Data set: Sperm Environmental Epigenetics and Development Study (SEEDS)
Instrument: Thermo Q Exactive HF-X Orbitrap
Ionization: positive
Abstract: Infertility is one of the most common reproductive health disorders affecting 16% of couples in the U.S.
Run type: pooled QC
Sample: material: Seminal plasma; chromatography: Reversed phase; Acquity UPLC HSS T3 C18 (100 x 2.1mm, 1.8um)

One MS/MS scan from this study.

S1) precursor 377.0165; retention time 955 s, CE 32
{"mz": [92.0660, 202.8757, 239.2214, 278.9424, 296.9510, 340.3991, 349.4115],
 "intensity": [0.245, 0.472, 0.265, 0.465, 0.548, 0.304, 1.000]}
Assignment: Likely inorganic or metal-containing ion. A better scan would help confirm this. (p = 0.78)
